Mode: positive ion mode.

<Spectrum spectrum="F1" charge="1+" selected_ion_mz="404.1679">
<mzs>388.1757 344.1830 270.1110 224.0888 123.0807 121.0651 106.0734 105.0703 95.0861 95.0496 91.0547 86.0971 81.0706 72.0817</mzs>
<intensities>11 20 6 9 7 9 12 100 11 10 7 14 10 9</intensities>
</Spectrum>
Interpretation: Tentative composition C19H27NNaO7+. Another ion of the same compound would help confirm this. Retention time: 11.8 min.
Assigned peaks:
  m/z 270.1110 C14H17NNaO3+
  m/z 224.0888 C9H15NNaO4+
  m/z 123.0807 C8H11O+
  m/z 121.0651 C8H9O+
  m/z 105.0703 C8H9+
  m/z 95.0861 C7H11+
  m/z 95.0496 C6H7O+
  m/z 91.0547 C7H7+
  m/z 86.0971 C5H12N+
  m/z 81.0706 C6H9+
  m/z 72.0817 C4H10N+

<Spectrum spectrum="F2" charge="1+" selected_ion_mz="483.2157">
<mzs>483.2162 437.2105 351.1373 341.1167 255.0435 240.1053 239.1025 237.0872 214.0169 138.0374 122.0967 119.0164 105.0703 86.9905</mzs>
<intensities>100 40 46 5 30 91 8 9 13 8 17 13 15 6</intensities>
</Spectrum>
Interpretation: C23H35N2O7S+; most likely C23H34N2O7S as [M+H]+. No structure assigned. Retention time: 11.8 min.
Assigned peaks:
  m/z 483.2162 precursor
  m/z 437.2105 C22H33N2O5S+
  m/z 351.1373 C17H23N2O4S+
  m/z 341.1167 C15H21N2O5S+
  m/z 255.0435 C10H11N2O4S+
  m/z 240.1053 C12H18NO2S+
  m/z 239.1025 C11H15N2O4+
  m/z 237.0872 C11H13N2O4+
  m/z 214.0169 C8H8NO4S+
  m/z 138.0374 C7H8NS+
  m/z 122.0967 C8H12N+
  m/z 119.0164 C4H7O2S+
  m/z 105.0703 C8H9+
  m/z 86.9905 C3H3OS+

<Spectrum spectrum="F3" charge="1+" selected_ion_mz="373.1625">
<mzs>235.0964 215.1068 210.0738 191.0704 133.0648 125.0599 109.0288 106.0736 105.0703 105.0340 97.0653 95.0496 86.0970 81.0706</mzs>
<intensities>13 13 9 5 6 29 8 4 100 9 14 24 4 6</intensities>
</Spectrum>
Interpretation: Tentative composition C19H26NaO6+. Retention time: 11.9 min.
Assigned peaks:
  m/z 235.0964 C13H15O4+
  m/z 215.1068 C14H15O2+
  m/z 191.0704 C11H11O3+
  m/z 133.0648 C9H9O+
  m/z 125.0599 C7H9O2+
  m/z 109.0288 C6H5O2+
  m/z 105.0703 C8H9+
  m/z 105.0340 C7H5O+
  m/z 97.0653 C6H9O+
  m/z 95.0496 C6H7O+
  m/z 81.0706 C6H9+

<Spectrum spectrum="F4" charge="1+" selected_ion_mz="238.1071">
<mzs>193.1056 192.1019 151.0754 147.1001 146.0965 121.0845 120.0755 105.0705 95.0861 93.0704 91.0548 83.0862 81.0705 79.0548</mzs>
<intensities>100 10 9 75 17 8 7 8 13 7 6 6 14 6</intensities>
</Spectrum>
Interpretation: Tentative composition C12H16NO4+. Retention time: 11.9 min.

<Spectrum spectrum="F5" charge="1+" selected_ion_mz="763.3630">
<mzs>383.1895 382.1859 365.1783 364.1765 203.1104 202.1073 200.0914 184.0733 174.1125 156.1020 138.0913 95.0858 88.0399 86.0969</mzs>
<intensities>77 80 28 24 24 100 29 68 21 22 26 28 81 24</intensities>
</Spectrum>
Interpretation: The ion at 382.1859 would be the monomer if this is a proton-bound dimer. Small ions: 174.1125 C8H16NO3+, 156.1020 C8H14NO2+, 138.0913 C8H12NO+, 95.0858 C7H11+, 88.0399 C3H6NO2+, 86.0969 C5H12N+. Formula: undetermined. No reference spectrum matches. Retention time: 12.0 min.

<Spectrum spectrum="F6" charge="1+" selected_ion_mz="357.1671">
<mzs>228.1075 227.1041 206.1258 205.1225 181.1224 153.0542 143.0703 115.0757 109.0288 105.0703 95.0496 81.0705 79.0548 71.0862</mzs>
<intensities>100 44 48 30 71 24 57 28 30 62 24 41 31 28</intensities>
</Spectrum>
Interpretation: Small ions: 143.0703 C7H11O3+, 115.0757 C6H11O2+, 109.0288 C6H5O2+, 105.0703 C8H9+, 95.0496 C6H7O+, 81.0705 C6H9+, 79.0548 C6H7+, 71.0862 C5H11+. Formula: undetermined. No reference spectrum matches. Retention time: 12.0 min.

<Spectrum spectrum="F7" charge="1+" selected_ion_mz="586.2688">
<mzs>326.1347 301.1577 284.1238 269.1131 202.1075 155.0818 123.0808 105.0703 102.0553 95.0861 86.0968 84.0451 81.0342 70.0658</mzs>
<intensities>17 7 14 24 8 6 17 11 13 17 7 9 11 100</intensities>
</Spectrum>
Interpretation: Small ions: 155.0818 C7H11N2O2+, 123.0808 C8H11O+, 105.0703 C8H9+, 102.0553 C4H8NO2+, 95.0861 C7H11+, 86.0968 C5H12N+, 84.0451 C4H6NO+, 81.0342 C5H5O+, 70.0658 C4H8N+. Commonly read as 70.0658 (proline immonium), though other structures fit. Formula: undetermined. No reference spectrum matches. Retention time: 12.0 min.

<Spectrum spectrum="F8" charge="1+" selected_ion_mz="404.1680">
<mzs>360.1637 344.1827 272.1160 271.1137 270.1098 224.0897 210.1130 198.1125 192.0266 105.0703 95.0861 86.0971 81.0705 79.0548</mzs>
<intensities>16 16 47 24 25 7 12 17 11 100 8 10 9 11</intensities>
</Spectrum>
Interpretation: Tentative composition C19H27NNaO7+. Another ion of the same compound would help confirm this. Retention time: 12.0 min.
Assigned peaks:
  m/z 270.1098 C14H17NNaO3+
  m/z 224.0897 C9H15NNaO4+
  m/z 210.1130 C11H16NO3+
  m/z 198.1125 C10H16NO3+
  m/z 192.0266 C7H7NNaO4+
  m/z 105.0703 C8H9+
  m/z 95.0861 C7H11+
  m/z 86.0971 C5H12N+
  m/z 81.0705 C6H9+
  m/z 79.0548 C6H7+

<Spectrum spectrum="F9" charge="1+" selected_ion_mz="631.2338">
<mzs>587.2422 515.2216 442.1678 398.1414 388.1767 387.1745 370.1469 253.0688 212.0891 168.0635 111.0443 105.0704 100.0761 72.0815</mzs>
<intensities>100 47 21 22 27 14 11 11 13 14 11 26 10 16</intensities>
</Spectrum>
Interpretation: Small ions: 111.0443 C6H7O2+, 105.0704 C8H9+, 100.0761 C5H10NO+. Formula: undetermined. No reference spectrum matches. Retention time: 12.0 min.

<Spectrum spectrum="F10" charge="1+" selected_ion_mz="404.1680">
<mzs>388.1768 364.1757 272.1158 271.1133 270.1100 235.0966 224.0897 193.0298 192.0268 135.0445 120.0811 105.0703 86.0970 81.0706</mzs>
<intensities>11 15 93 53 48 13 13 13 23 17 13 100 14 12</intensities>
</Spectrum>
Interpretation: Tentative composition C19H27NNaO7+. Another ion of the same compound would help confirm this. Retention time: 12.1 min.
Assigned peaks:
  m/z 364.1757 C19H26NO6+
  m/z 270.1100 C14H17NNaO3+
  m/z 235.0966 C13H15O4+
  m/z 224.0897 C9H15NNaO4+
  m/z 192.0268 C7H7NNaO4+
  m/z 135.0445 C8H7O2+
  m/z 120.0811 C8H10N+
  m/z 105.0703 C8H9+
  m/z 86.0970 C5H12N+
  m/z 81.0706 C6H9+

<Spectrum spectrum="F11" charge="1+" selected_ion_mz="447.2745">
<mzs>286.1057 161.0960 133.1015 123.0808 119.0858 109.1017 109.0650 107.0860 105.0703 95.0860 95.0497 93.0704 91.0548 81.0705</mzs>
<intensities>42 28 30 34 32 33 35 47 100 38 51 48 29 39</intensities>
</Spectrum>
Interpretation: Small ions: 161.0960 C11H13O+, 133.1015 C10H13+, 123.0808 C8H11O+, 119.0858 C9H11+, 109.1017 C8H13+, 109.0650 C7H9O+, 107.0860 C8H11+, 105.0703 C8H9+, 95.0860 C7H11+, 95.0497 C6H7O+, 93.0704 C7H9+, 91.0548 C7H7+, 81.0705 C6H9+. Commonly read as 91.0548 (benzyl or tropylium), though other structures fit. Formula: undetermined. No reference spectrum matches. Retention time: 12.2 min.

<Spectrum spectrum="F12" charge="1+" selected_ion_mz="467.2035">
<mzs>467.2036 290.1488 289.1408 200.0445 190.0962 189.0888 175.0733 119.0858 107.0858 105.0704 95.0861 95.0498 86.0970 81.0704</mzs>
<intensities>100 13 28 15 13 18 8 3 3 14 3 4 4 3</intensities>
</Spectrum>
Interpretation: Small ions: 119.0858 C9H11+, 107.0858 C8H11+, 105.0704 C8H9+, 95.0861 C7H11+, 95.0498 C6H7O+, 86.0970 C5H12N+, 81.0704 C6H9+. Formula: undetermined. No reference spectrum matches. Retention time: 12.2 min.

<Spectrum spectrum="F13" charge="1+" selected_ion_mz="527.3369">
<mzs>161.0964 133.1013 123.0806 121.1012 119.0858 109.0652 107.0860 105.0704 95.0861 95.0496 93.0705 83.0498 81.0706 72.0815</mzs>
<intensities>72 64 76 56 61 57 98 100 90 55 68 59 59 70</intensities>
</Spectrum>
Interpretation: Small ions: 133.1013 C10H13+, 123.0806 C8H11O+, 121.1012 C9H13+, 119.0858 C9H11+, 109.0652 C7H9O+, 107.0860 C8H11+, 105.0704 C8H9+, 95.0861 C7H11+, 95.0496 C6H7O+, 93.0705 C7H9+, 83.0498 C5H7O+, 81.0706 C6H9+, 72.0815 C4H10N+. Formula: undetermined. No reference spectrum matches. Retention time: 12.3 min.

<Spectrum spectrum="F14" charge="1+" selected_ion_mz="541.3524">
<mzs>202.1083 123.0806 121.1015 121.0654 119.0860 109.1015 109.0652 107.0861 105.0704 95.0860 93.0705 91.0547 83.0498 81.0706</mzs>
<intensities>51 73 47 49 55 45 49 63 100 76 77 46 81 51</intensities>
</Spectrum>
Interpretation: Small ions: 123.0806 C8H11O+, 121.1015 C9H13+, 121.0654 C8H9O+, 119.0860 C9H11+, 109.1015 C8H13+, 109.0652 C7H9O+, 107.0861 C8H11+, 105.0704 C8H9+, 95.0860 C7H11+, 93.0705 C7H9+, 91.0547 C7H7+, 83.0498 C5H7O+, 81.0706 C6H9+. Commonly read as 91.0547 (benzyl or tropylium), though other structures fit. Formula: undetermined. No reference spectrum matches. Retention time: 12.3 min.

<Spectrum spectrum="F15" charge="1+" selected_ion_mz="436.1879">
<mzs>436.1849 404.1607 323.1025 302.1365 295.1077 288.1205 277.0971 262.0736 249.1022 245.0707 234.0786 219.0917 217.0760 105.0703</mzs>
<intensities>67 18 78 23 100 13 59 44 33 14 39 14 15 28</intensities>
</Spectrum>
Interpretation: Small ions: 105.0703 C8H9+. Tentative formulas, best first: C24H26N3O5+ 0.21. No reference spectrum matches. Retention time: 12.3 min.

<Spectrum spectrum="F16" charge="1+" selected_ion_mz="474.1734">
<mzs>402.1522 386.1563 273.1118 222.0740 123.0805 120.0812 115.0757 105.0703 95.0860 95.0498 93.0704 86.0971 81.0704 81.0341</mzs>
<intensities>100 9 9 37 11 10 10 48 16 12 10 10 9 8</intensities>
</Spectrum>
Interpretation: Small ions: 123.0805 C8H11O+, 120.0812 C8H10N+, 115.0757 C6H11O2+, 105.0703 C8H9+, 95.0860 C7H11+, 95.0498 C6H7O+, 93.0704 C7H9+, 86.0971 C5H12N+, 81.0704 C6H9+, 81.0341 C5H5O+. Tentative formulas, best first: C22H29NNaO9+ 0.31. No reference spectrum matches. Retention time: 12.3 min.

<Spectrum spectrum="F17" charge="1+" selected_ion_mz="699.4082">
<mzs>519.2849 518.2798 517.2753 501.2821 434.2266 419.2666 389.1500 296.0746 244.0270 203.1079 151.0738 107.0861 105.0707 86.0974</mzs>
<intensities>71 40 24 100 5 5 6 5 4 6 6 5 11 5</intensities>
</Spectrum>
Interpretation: C38H60NaO10+; most likely C38H60O10 as [M+Na]+. No structure assigned. Retention time: 12.3 min.

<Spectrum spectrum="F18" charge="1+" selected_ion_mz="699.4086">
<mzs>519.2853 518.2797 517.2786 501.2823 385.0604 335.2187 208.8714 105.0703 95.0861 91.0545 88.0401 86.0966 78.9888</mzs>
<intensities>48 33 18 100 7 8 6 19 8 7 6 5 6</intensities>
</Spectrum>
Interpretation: C38H60NaO10+; most likely C38H60O10 as [M+Na]+. No structure assigned. Retention time: 12.4 min.
Assigned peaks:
  m/z 517.2786 C27H42NaO8+
  m/z 501.2823 C27H42NaO7+
  m/z 105.0703 C8H9+
  m/z 95.0861 C7H11+
  m/z 91.0545 C7H7+

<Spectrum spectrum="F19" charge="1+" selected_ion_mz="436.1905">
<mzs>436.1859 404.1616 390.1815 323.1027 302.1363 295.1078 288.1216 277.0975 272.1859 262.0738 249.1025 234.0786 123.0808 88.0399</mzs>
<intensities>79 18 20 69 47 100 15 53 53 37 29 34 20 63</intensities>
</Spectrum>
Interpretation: Small ions: 123.0808 C8H11O+, 88.0399 C3H6NO2+. Formula: undetermined. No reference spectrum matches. Retention time: 12.4 min.

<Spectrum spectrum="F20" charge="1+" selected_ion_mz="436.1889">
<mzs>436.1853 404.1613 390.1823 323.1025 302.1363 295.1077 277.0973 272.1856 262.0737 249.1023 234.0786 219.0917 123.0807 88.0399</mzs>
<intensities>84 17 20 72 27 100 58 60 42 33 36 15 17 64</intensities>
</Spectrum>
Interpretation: Small ions: 123.0807 C8H11O+, 88.0399 C3H6NO2+. Formula: undetermined. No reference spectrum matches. Retention time: 12.4 min.

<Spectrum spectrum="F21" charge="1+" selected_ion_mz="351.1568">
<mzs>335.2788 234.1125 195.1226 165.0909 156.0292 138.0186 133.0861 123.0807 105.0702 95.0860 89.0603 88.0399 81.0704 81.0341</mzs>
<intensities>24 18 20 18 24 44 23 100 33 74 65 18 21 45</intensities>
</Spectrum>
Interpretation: Small ions: 133.0861 C6H13O3+, 123.0807 C8H11O+, 105.0702 C8H9+, 95.0860 C7H11+, 89.0603 C4H9O2+, 88.0399 C3H6NO2+, 81.0704 C6H9+, 81.0341 C5H5O+. Commonly read as 133.0861 (polyethylene glycol unit), 89.0603 (polyethylene glycol unit), though other structures fit. Formula: undetermined. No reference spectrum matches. Retention time: 12.4 min.

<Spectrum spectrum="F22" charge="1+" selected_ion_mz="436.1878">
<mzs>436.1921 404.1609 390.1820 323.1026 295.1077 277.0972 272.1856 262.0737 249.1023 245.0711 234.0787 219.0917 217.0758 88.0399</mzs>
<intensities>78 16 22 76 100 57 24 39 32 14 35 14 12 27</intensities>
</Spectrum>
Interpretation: Neutral losses: CH2O2 to 390.1820. Small ions: 88.0399 C3H6NO2+. Tentative formulas, best first: C24H26N3O5+ 0.28. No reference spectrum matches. Retention time: 12.4 min.

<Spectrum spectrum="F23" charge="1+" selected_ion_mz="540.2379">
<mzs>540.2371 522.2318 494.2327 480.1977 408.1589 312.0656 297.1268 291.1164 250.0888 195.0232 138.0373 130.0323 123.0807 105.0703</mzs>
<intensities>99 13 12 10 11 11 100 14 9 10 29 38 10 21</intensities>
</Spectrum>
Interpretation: Neutral losses: CH2O2 to 494.2327. Tentative formulas, best first: C25H38N3O8S+ 0.65. The first would be C25H37N3O8S as [M+H]+. Under C25H38N3O8S+: assigned ions: 494.2327 C24H36N3O6S+, 408.1589 C19H26N3O5S+, 312.0656 C12H14N3O5S+, 297.1268 C14H21N2O3S+, 291.1164 C15H19N2O2S+, 138.0373 C7H8NS+, 130.0323 C5H8NOS+, 123.0807 C8H11O+, 105.0703 C8H9+. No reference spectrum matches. Retention time: 12.4 min.

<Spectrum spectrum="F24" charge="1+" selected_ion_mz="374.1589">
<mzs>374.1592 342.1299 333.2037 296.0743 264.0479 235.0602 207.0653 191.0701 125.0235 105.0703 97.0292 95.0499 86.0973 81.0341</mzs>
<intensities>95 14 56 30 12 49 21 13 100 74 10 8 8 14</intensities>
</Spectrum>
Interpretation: Tentative composition C18H25NNaO6+. A better scan would help confirm this. Retention time: 12.5 min.
Assigned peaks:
  m/z 374.1592 precursor
  m/z 264.0479 C10H11NNaO6+
  m/z 235.0602 C12H11O5+
  m/z 207.0653 C11H11O4+
  m/z 191.0701 C11H11O3+
  m/z 125.0235 C6H5O3+
  m/z 105.0703 C8H9+
  m/z 97.0292 C5H5O2+
  m/z 95.0499 C6H7O+
  m/z 86.0973 C5H12N+
  m/z 81.0341 C5H5O+

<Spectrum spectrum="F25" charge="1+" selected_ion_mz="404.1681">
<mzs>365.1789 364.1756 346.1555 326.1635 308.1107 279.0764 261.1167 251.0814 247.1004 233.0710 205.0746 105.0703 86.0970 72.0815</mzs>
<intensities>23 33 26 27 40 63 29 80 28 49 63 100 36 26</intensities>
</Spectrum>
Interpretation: Tentative composition C19H27NNaO7+. Another ion of the same compound would help confirm this. Retention time: 12.5 min.
Assigned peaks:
  m/z 364.1756 C19H26NO6+
  m/z 308.1107 C13H19NNaO6+
  m/z 247.1004 C17H13NO+•
  m/z 205.0746 C11H11NO3+•
  m/z 105.0703 C8H9+
  m/z 86.0970 C5H12N+
  m/z 72.0815 C4H10N+

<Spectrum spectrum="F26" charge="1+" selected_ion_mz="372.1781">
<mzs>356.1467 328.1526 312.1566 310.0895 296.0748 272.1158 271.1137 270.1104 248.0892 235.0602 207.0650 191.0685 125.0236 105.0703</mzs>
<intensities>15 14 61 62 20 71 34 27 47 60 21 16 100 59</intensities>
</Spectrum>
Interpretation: Neutral losses: C2H4O2 to 312.1566. Small ions: 125.0236 C6H5O3+, 105.0703 C8H9+. Formula: undetermined. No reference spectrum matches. Retention time: 12.6 min.

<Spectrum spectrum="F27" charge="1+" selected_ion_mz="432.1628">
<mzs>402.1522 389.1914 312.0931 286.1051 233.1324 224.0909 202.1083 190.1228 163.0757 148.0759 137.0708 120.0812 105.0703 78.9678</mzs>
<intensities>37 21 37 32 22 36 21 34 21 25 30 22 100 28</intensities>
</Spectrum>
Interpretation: Tentative composition C20H27NNaO8+. Another ion of the same compound would help confirm this. Retention time: 12.6 min.
Assigned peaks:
  m/z 402.1522 C19H25NNaO7+
  m/z 286.1051 C14H17NNaO4+
  m/z 233.1324 C18H17+
  m/z 202.1083 C9H16NO4+
  m/z 190.1228 C12H16NO+
  m/z 163.0757 C10H11O2+
  m/z 148.0759 C9H10NO+
  m/z 120.0812 C8H10N+
  m/z 105.0703 C8H9+

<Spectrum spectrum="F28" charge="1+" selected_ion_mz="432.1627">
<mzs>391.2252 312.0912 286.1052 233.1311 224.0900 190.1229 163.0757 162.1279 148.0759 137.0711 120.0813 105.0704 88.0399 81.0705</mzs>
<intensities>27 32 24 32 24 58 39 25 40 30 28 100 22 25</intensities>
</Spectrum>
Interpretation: Tentative composition C20H27NNaO8+. Another ion of the same compound would help confirm this. Retention time: 12.6 min.
Assigned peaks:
  m/z 286.1052 C14H17NNaO4+
  m/z 224.0900 C9H15NNaO4+
  m/z 190.1229 C12H16NO+
  m/z 163.0757 C10H11O2+
  m/z 162.1279 C11H16N+
  m/z 148.0759 C9H10NO+
  m/z 120.0813 C8H10N+
  m/z 105.0704 C8H9+
  m/z 88.0399 C3H6NO2+
  m/z 81.0705 C6H9+

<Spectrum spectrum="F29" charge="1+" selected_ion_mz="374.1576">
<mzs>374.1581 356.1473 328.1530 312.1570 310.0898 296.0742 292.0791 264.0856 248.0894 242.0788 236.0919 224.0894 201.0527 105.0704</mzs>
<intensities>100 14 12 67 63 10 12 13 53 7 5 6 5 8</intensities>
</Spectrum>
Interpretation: Tentative composition C18H25NNaO6+. Retention time: 12.6 min.
Assigned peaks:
  m/z 374.1581 precursor
  m/z 356.1473 C18H23NNaO5+
  m/z 328.1530 C17H23NNaO4+
  m/z 312.1570 C17H23NNaO3+
  m/z 292.0791 C12H15NNaO6+
  m/z 264.0856 C11H15NNaO5+
  m/z 248.0894 C11H15NNaO4+
  m/z 242.0788 C12H13NNaO3+
  m/z 236.0919 C12H14NO4+
  m/z 224.0894 C9H15NNaO4+
  m/z 201.0527 C10H10NaO3+
  m/z 105.0704 C8H9+

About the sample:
Source given for the study: Streptomyces
MS platform: Q Exactive
Genotype: wild type
Extract: methanol
Project: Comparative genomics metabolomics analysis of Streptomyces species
Tags: Clavulanic acid, Streptomyces, Microbial metabolomics
